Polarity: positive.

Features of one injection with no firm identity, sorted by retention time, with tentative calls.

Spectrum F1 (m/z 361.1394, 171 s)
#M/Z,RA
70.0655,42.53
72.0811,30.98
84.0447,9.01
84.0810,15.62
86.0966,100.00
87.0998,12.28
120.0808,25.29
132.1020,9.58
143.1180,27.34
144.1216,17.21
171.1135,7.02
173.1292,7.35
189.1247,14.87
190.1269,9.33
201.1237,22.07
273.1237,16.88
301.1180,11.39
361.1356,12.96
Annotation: Tentative composition C18H21N2O6+.
Peak formulas, by exact mass: 361.1356 C18H21N2O6+ (precursor); 301.1180 C16H17N2O4+ (loss of C2H4O2); 273.1237 C15H17N2O3+ (loss of C3H4O3); 171.1135 C8H15N2O2+ (loss of C10H6O4); 143.1180 C7H15N2O+; 132.1020 C6H14NO2+; 120.0808 C8H10N+; 86.0966 C5H12N+; 84.0810 C5H10N+; 84.0447 C4H6NO+; 72.0811 C4H10N+; 70.0655 C4H8N+

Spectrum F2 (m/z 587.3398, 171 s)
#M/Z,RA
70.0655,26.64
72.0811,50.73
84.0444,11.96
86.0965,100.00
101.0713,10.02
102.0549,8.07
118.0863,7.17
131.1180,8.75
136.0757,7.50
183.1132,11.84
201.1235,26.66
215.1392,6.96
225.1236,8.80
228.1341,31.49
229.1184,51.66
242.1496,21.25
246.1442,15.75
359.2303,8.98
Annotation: Tentative composition C26H47N6O9+.
Peak formulas, by exact mass: 246.1442 C10H20N3O4+; 242.1496 C11H20N3O3+; 229.1184 C10H17N2O4+; 228.1341 C10H18N3O3+; 225.1236 C11H17N2O3+; 215.1392 C10H19N2O3+; 201.1235 C9H17N2O3+; 183.1132 C9H15N2O2+; 136.0757 C8H10NO+; 131.1180 C6H15N2O+; 118.0863 C5H12NO2+; 102.0549 C4H8NO2+; 101.0713 C4H9N2O+; 86.0965 C5H12N+; 84.0444 C4H6NO+; 72.0811 C4H10N+; 70.0655 C4H8N+

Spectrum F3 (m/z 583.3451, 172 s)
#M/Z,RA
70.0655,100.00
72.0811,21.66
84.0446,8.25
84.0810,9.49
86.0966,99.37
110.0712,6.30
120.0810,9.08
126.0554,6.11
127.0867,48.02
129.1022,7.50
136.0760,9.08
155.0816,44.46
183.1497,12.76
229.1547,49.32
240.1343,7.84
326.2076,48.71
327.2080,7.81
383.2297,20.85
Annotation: Candidate ion formulas, none certain: C27H47N6O8+ 0.40. Fragments with one fitting formula: 155.0816 C7H11N2O2+, 136.0760 C8H10NO+, 129.1022 C6H13N2O+, 127.0867 C6H11N2O+, 126.0554 C6H8NO2+, 120.0810 C8H10N+, 110.0712 C5H8N3+, 86.0966 C5H12N+, 84.0810 C5H10N+, 84.0446 C4H6NO+, 72.0811 C4H10N+, 70.0655 C4H8N+.

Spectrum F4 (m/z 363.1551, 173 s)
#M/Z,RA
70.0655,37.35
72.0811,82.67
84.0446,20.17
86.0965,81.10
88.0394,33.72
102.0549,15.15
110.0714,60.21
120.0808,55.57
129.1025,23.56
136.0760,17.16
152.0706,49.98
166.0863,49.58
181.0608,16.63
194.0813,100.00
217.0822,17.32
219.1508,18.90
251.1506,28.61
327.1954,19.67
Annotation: C18H23N2O6+; most likely C18H22N2O6 as [M+H]+. No structure assigned. This scan alone may not settle the call.
Peak formulas, by exact mass: 217.0822 C8H13N2O5+ (loss of C10H10O); 194.0813 C10H12NO3+ (loss of C8H11NO3); 181.0608 C8H9N2O3+ (loss of C10H14O3); 166.0863 C9H12NO2+ (loss of C9H11NO4); 152.0706 C8H10NO2+; 136.0760 C8H10NO+; 129.1025 C6H13N2O+; 120.0808 C8H10N+; 102.0549 C4H8NO2+; 88.0394 C3H6NO2+; 86.0965 C5H12N+; 84.0446 C4H6NO+; 72.0811 C4H10N+; 70.0655 C4H8N+

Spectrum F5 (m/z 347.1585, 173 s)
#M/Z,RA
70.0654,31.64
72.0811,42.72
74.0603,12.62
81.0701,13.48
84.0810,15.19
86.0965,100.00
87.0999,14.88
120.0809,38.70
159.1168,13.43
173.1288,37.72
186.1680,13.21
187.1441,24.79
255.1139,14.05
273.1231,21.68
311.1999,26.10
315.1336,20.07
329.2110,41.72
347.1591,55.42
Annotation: Neutral losses: CH4O to 315.1336. Fragments with one fitting formula: 173.1288 C8H17N2O2+, 159.1168 C12H15+, 120.0809 C8H10N+, 86.0965 C5H12N+, 84.0810 C5H10N+, 81.0701 C6H9+, 74.0603 C3H8NO+, 72.0811 C4H10N+, 70.0654 C4H8N+.

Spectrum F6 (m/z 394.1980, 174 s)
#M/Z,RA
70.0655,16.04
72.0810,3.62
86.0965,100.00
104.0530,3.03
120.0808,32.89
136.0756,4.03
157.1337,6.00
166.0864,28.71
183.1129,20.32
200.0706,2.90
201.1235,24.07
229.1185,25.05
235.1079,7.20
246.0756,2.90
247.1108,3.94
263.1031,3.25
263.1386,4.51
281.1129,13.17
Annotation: C19H28N3O6+; most likely C19H27N3O6 as [M+H]+. No structure assigned.
Peak formulas, by exact mass: 281.1129 C13H17N2O5+ (loss of C6H11NO); 263.1386 C14H19N2O3+ (loss of C5H9NO3); 235.1079 C12H15N2O3+ (loss of C7H13NO3); 229.1185 C10H17N2O4+ (loss of C9H11NO2); 201.1235 C9H17N2O3+ (loss of C10H11NO3); 183.1129 C9H15N2O2+; 166.0864 C9H12NO2+; 157.1337 C8H17N2O+; 136.0756 C8H10NO+; 120.0808 C8H10N+; 86.0965 C5H12N+; 70.0655 C4H8N+
Candidates for C19H27N3O6 [M+H]+, with the chance of each: Ile-Asp-Phe, CCC(C)C(N)C(=O)NC(CC(=O)O)C(=O)NC(Cc1ccccc1)C(=O)O (30%); Leu-Asp-Phe, CC(C)CC(N)C(=O)NC(CC(=O)O)C(=O)NC(Cc1ccccc1)C(=O)O (12%); other (58%)

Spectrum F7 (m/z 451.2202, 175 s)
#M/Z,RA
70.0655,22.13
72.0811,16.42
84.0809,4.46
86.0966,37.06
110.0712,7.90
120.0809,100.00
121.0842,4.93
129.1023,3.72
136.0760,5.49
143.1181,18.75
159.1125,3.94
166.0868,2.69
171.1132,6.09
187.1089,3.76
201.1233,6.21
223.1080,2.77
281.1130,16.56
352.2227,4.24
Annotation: Tentative composition C21H31N4O7+. The call may need more than this one scan.
Peak formulas, by exact mass: 352.2227 C18H30N3O4+ (loss of C3HNO3); 281.1130 C13H17N2O5+ (loss of C8H14N2O2); 201.1233 C9H17N2O3+; 171.1132 C8H15N2O2+; 143.1181 C7H15N2O+; 136.0760 C8H10NO+; 120.0809 C8H10N+; 110.0712 C5H8N3+; 86.0966 C5H12N+; 84.0809 C5H10N+; 72.0811 C4H10N+; 70.0655 C4H8N+

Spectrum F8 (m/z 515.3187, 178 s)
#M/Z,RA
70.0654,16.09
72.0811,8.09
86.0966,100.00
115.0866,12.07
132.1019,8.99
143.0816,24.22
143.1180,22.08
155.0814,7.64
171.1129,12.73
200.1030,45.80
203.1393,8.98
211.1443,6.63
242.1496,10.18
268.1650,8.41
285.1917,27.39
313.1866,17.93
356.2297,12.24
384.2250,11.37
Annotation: Tentative composition C23H43N6O7+. The call may need more than this one scan.
Peak formulas, by exact mass: 384.2250 C17H30N5O5+ (loss of C6H13NO2); 356.2297 C16H30N5O4+ (loss of C7H13NO3); 313.1866 C14H25N4O4+; 285.1917 C13H25N4O3+; 268.1650 C13H22N3O3+; 242.1496 C11H20N3O3+; 211.1443 C11H19N2O2+; 203.1393 C9H19N2O3+; 200.1030 C8H14N3O3+; 171.1129 C8H15N2O2+; 155.0814 C7H11N2O2+; 143.1180 C7H15N2O+; 143.0816 C6H11N2O2+; 132.1019 C6H14NO2+; 115.0866 C5H11N2O+; 86.0966 C5H12N+; 72.0811 C4H10N+; 70.0654 C4H8N+

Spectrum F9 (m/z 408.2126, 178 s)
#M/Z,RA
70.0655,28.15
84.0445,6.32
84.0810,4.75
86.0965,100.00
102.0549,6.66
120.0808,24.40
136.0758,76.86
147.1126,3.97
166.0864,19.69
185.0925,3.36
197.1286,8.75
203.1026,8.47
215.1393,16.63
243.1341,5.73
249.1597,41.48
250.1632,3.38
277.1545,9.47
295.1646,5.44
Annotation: [M+H]+ of C20H29N3O6; a weak lead is Glu-Ile-Phe, CCC(C)C(NC(=O)C(N)CCC(=O)O)C(=O)NC(Cc1ccccc1)C(=O)O or something close to it. Class: Polypeptides.
Peak formulas, by exact mass: 295.1646 C15H23N2O4+ (loss of C5H7NO2); 277.1545 C15H21N2O3+ (loss of C5H9NO3); 249.1597 C14H21N2O2+ (loss of C6H9NO4); 243.1341 C11H19N2O4+ (loss of C9H11NO2); 215.1393 C10H19N2O3+ (loss of C10H11NO3); 203.1026 C8H15N2O4+; 197.1286 C10H17N2O2+; 166.0864 C9H12NO2+; 136.0758 C8H10NO+; 120.0808 C8H10N+; 102.0549 C4H8NO2+; 86.0965 C5H12N+; 84.0810 C5H10N+; 84.0445 C4H6NO+; 70.0655 C4H8N+
Candidates for C20H29N3O6 [M+H]+, with the chance of each: Glu-Ile-Phe, CCC(C)C(NC(=O)C(N)CCC(=O)O)C(=O)NC(Cc1ccccc1)C(=O)O (14%); Glu-Leu-Phe, CC(C)CC(NC(=O)C(N)CCC(=O)O)C(=O)NC(Cc1ccccc1)C(=O)O (3%); other (83%)

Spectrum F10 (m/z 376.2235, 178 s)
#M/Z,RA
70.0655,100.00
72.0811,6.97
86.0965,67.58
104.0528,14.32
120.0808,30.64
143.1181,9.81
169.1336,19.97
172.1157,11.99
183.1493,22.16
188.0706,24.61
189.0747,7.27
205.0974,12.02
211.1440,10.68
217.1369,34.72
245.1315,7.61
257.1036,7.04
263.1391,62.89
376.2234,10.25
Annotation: C20H30N3O4+; most likely C20H29N3O4 as [M+H]+. No structure assigned.
Peak formulas, by exact mass: 376.2234 C20H30N3O4+ (precursor); 263.1391 C14H19N2O3+ (loss of C6H11NO); 211.1440 C11H19N2O2+ (loss of C9H11NO2); 205.0974 C11H13N2O2+ (loss of C9H17NO2); 188.0706 C11H10NO2+ (loss of C9H20N2O2); 183.1493 C10H19N2O+ (loss of C10H11NO3); 169.1336 C9H17N2O+; 143.1181 C7H15N2O+; 120.0808 C8H10N+; 86.0965 C5H12N+; 72.0811 C4H10N+; 70.0655 C4H8N+

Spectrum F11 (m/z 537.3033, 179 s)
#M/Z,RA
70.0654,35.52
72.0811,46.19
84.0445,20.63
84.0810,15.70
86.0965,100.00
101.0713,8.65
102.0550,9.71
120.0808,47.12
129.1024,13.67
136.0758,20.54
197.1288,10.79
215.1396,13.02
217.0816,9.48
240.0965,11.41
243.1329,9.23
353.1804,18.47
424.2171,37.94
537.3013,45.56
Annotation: Candidate ion formulas, none certain: C24H45N2O11+ 0.12. Fragments with one fitting formula: 136.0758 C8H10NO+, 129.1024 C6H13N2O+, 120.0808 C8H10N+, 102.0550 C4H8NO2+, 101.0713 C4H9N2O+, 86.0965 C5H12N+, 84.0810 C5H10N+, 84.0445 C4H6NO+, 72.0811 C4H10N+, 70.0654 C4H8N+.

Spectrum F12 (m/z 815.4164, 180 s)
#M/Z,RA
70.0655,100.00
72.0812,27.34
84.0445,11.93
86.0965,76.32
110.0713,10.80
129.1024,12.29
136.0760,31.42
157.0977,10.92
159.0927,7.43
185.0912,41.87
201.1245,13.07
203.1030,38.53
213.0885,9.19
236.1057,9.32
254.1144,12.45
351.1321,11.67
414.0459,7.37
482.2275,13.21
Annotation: Fragments with one fitting formula: 157.0977 C7H13N2O2+, 136.0760 C8H10NO+, 129.1024 C6H13N2O+, 110.0713 C5H8N3+, 86.0965 C5H12N+, 84.0445 C4H6NO+, 72.0812 C4H10N+, 70.0655 C4H8N+.

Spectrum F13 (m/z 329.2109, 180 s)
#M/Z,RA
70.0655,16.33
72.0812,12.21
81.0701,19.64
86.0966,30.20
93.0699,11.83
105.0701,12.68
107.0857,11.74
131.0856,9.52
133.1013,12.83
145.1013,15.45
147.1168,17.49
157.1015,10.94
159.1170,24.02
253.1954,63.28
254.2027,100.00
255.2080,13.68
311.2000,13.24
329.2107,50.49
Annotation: Neutral losses: H2O to 311.2000. Fragments with one fitting formula: 159.1170 C12H15+, 157.1015 C12H13+, 147.1168 C11H15+, 145.1013 C11H13+, 133.1013 C10H13+, 131.0856 C10H11+, 107.0857 C8H11+, 105.0701 C8H9+, 93.0699 C7H9+, 86.0966 C5H12N+, 81.0701 C6H9+, 72.0812 C4H10N+, 70.0655 C4H8N+.

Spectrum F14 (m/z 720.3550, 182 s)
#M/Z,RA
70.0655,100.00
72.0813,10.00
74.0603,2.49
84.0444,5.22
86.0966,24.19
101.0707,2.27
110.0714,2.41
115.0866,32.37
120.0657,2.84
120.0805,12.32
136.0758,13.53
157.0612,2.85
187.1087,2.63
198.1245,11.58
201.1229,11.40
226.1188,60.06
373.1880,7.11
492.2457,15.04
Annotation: Tentative composition C33H50N7O11+.
Peak formulas, by exact mass: 373.1880 C19H25N4O4+; 226.1188 C10H16N3O3+; 201.1229 C9H17N2O3+; 198.1245 C9H16N3O2+; 136.0758 C8H10NO+; 120.0805 C8H10N+; 115.0866 C5H11N2O+; 86.0966 C5H12N+; 84.0444 C4H6NO+; 72.0813 C4H10N+; 70.0655 C4H8N+

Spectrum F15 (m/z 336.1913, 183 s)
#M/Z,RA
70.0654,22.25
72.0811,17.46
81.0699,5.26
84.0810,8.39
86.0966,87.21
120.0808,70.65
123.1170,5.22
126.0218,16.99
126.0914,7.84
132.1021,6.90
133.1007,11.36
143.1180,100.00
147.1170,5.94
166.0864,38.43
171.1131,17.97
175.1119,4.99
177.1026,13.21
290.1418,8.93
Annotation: [M+H]+ of C17H25N3O4; a weak lead is Gly-Leu-Phe, CC(C)CC(NC(=O)CN)C(=O)NC(Cc1ccccc1)C(=O)O or something close to it.
Peak formulas, by exact mass: 177.1026 C10H13N2O+ (loss of C7H13NO3); 175.1119 C12H15O+ (loss of C5H11N3O3); 171.1131 C8H15N2O2+ (loss of C9H11NO2); 166.0864 C9H12NO2+ (loss of C8H14N2O2); 147.1170 C11H15+ (loss of C6H11N3O4); 143.1180 C7H15N2O+ (loss of C10H11NO3); 133.1007 C10H13+; 132.1021 C6H14NO2+; 126.0914 C7H12NO+; 123.1170 C9H15+; 120.0808 C8H10N+; 86.0966 C5H12N+; 84.0810 C5H10N+; 81.0699 C6H9+; 72.0811 C4H10N+; 70.0654 C4H8N+
Candidates for C17H25N3O4 [M+H]+, with the chance of each: Gly-Leu-Phe, CC(C)CC(NC(=O)CN)C(=O)NC(Cc1ccccc1)C(=O)O (29%); Gly-Phe-Leu, CC(C)CC(NC(=O)C(Cc1ccccc1)NC(=O)CN)C(=O)O (5%); Gly-Phe-Ile, CCC(C)C(NC(=O)C(Cc1ccccc1)NC(=O)CN)C(=O)O (5%); Gly-Ile-Phe, CCC(C)C(NC(=O)CN)C(=O)NC(Cc1ccccc1)C(=O)O (5%); other (56%)

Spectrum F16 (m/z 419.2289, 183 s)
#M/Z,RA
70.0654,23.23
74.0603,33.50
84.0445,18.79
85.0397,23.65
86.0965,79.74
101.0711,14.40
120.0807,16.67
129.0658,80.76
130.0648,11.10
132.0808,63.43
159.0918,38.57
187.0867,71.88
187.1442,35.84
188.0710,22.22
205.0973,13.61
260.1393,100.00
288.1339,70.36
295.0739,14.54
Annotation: [M+H]+ of C21H30N4O5; a weak lead is CCC(C)C(NC(=O)C(Cc1c[nH]c2ccccc12)NC(=O)C(N)C(C)O)C(=O)O or something close to it. Class: Polypeptides.
Peak formulas, by exact mass: 288.1339 C15H18N3O3+ (loss of C6H13NO2); 260.1393 C14H18N3O2+ (loss of C7H13NO3); 205.0973 C11H13N2O2+; 188.0710 C11H10NO2+; 187.1442 C9H19N2O2+; 187.0867 C11H11N2O+; 159.0918 C10H11N2+; 132.0808 C9H10N+; 130.0648 C9H8N+; 129.0658 C5H9N2O2+; 120.0807 C8H10N+; 101.0711 C4H9N2O+; 86.0965 C5H12N+; 85.0397 C3H5N2O+; 84.0445 C4H6NO+; 74.0603 C3H8NO+; 70.0654 C4H8N+

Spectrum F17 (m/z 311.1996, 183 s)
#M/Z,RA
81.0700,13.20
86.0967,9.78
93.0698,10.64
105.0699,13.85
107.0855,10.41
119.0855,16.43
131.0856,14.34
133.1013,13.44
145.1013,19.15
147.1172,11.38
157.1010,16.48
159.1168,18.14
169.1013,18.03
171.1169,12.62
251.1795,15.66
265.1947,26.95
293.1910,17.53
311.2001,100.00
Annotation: Neutral losses: CH2O2 to 265.1947, C2H4O2 to 251.1795. Fragments with one fitting formula: 171.1169 C13H15+, 169.1013 C13H13+, 159.1168 C12H15+, 157.1010 C12H13+, 147.1172 C11H15+, 145.1013 C11H13+, 133.1013 C10H13+, 131.0856 C10H11+, 119.0855 C9H11+, 107.0855 C8H11+, 105.0699 C8H9+, 93.0698 C7H9+, 86.0967 C5H12N+, 81.0700 C6H9+.

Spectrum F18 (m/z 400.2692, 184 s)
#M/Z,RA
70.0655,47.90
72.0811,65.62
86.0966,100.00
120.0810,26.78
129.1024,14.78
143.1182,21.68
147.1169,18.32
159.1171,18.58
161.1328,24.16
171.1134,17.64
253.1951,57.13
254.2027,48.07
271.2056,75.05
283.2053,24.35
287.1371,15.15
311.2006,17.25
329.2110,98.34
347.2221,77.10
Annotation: Tentative composition C21H38NO6+.
Peak formulas, by exact mass: 347.2221 C21H31O4+ (loss of 2 H2O + NH3); 329.2110 C21H29O3+ (loss of H9NO3); 311.2006 C21H27O2+ (loss of H11NO4); 287.1371 C13H21NO6+•; 283.2053 C20H27O+ (loss of CH11NO5); 271.2056 C19H27O+ (loss of C2H11NO5); 254.2027 C19H26+•; 253.1951 C19H25+ (loss of C2H13NO6); 161.1328 C12H17+; 159.1171 C12H15+; 147.1169 C11H15+

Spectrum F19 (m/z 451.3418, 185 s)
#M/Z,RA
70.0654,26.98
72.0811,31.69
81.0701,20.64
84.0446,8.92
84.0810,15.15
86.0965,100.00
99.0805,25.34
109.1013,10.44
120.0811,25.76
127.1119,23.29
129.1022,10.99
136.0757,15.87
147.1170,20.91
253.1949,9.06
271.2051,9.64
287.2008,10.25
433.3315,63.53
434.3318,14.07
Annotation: Candidate ion formulas, none certain: C28H43N4O+ 0.58. The first would be C28H42N4O as [M+H]+. Under C28H43N4O+: assigned ions: 433.3315 C28H41N4+, 271.2051 C19H27O+, 253.1949 C19H25+, 147.1170 C11H15+, 136.0757 C8H10NO+, 129.1022 C6H13N2O+, 127.1119 C8H15O+, 120.0811 C8H10N+, 109.1013 C8H13+, 99.0805 C6H11O+, 86.0965 C5H12N+, 84.0810 C5H10N+, 84.0446 C4H6NO+, 81.0701 C6H9+, 72.0811 C4H10N+, 70.0654 C4H8N+. Neutral losses: H2O to 433.3315.

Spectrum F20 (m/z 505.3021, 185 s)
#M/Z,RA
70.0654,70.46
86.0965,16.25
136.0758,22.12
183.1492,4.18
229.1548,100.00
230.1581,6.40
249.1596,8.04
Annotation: [M+H]+ of C26H40N4O6; a weak lead is CCC(C)C(NC(=O)C1CCCN1C(=O)C(NC(=O)C(N)Cc1ccc(O)cc1)C(C)CC)C(=O)O or something close to it.
Peak formulas, by exact mass: 249.1596 C14H21N2O2+; 229.1548 C11H21N2O3+; 183.1492 C10H19N2O+; 136.0758 C8H10NO+; 86.0965 C5H12N+; 70.0654 C4H8N+

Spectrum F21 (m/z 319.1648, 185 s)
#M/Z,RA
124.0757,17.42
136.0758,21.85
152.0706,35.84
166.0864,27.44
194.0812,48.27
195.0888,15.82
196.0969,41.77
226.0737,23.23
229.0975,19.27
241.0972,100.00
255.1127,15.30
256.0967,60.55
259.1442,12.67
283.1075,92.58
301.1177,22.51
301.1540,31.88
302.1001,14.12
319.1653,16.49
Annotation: Ion formula C17H23N2O4+; adduct and structure open. This scan alone may not settle the call.
Peak formulas, by exact mass: 319.1653 C17H23N2O4+ (precursor); 301.1540 C17H21N2O3+ (loss of H2O); 259.1442 C15H19N2O2+ (loss of C2H4O2); 256.0967 C15H14NO3+ (loss of C2H9NO); 255.1127 C15H15N2O2+ (loss of C2H8O2); 241.0972 C14H13N2O2+ (loss of C3H10O2); 229.0975 C13H13N2O2+ (loss of C4H10O2); 196.0969 C10H14NO3+ (loss of C7H9NO); 195.0888 C10H13NO3+•; 194.0812 C10H12NO3+ (loss of C7H11NO); 166.0864 C9H12NO2+ (loss of C8H11NO2); 152.0706 C8H10NO2+ (loss of C9H13NO2); 136.0758 C8H10NO+ (loss of C9H13NO3); 124.0757 C7H10NO+ (loss of C10H13NO3)

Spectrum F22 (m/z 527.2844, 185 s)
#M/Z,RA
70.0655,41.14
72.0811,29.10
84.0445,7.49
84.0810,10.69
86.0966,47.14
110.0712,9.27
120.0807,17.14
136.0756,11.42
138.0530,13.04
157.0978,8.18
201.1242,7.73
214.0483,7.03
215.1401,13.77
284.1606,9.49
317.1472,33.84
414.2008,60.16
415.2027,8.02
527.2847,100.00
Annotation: C26H40N4NaO6+; most likely C26H40N4O6 as [M+Na]+. No structure assigned. This scan alone may not settle the call.
Peak formulas, by exact mass: 527.2847 C26H40N4NaO6+ (precursor); 414.2008 C20H29N3NaO5+ (loss of C6H11NO); 317.1472 C15H22N2NaO4+; 284.1606 C13H22N3O4+; 214.0483 C10H9NNaO3+; 157.0978 C7H13N2O2+; 138.0530 C5H9NNaO2+; 136.0756 C8H10NO+; 120.0807 C8H10N+; 110.0712 C5H8N3+; 86.0966 C5H12N+; 84.0810 C5H10N+; 84.0445 C4H6NO+; 72.0811 C4H10N+; 70.0655 C4H8N+

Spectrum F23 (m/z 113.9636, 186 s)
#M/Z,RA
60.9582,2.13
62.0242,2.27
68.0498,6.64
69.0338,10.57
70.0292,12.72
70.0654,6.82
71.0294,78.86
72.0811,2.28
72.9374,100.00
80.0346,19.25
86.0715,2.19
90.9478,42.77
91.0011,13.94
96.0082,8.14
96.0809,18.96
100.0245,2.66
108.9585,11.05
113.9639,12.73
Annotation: Likely iron adduct ion: FeC2H4NO+. This scan alone may not settle the call.

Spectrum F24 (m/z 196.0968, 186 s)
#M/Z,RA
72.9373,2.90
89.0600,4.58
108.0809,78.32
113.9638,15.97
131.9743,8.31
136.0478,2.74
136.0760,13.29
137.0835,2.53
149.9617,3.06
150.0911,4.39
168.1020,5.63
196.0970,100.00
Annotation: C10H14NO3+; most likely C10H13NO3 as [M+H]+. No structure assigned.
Peak formulas, by exact mass: 196.0970 C10H14NO3+ (precursor); 168.1020 C9H14NO2+ (loss of CO); 150.0911 C9H12NO+ (loss of CH2O2); 136.0760 C8H10NO+ (loss of C2H4O2); 108.0809 C7H10N+ (loss of C3H4O3); 89.0600 C4H9O2+ (loss of C6H5NO)
Candidates for C10H13NO3 [M+H]+, with the chance of each: 3-(5-formyl-2,4-dimethyl-1H-pyrrol-3-yl)propanoic acid, Cc1[nH]c(C=O)c(C)c1CCC(=O)O (50%); methyl 3-(2-formyl-4-methyl-1H-pyrrol-3-yl)propanoate, COC(=O)CCc1c(C)c[nH]c1C=O (7%); 3-(4-ethyl-5-formyl-1H-pyrrol-3-yl)propanoic acid, CCc1c(CCC(=O)O)c[nH]c1C=O (6%); other (37%)

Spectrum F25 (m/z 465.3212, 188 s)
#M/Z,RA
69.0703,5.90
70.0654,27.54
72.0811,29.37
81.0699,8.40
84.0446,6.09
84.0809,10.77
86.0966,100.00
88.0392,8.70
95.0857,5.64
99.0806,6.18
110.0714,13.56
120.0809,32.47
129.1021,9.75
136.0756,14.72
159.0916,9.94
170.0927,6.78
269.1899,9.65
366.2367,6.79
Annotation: Tentative composition C28H41N4O2+. Another ion of the same compound would help confirm this.
Peak formulas, by exact mass: 269.1899 C19H25O+ (loss of C9H16N4O); 170.0927 C7H12N3O2+; 159.0916 C10H11N2+; 136.0756 C8H10NO+; 129.1021 C6H13N2O+; 120.0809 C8H10N+; 110.0714 C5H8N3+; 99.0806 C6H11O+; 95.0857 C7H11+; 88.0392 C3H6NO2+; 86.0966 C5H12N+; 84.0809 C5H10N+; 84.0446 C4H6NO+; 81.0699 C6H9+; 72.0811 C4H10N+; 70.0654 C4H8N+; 69.0703 C5H9+
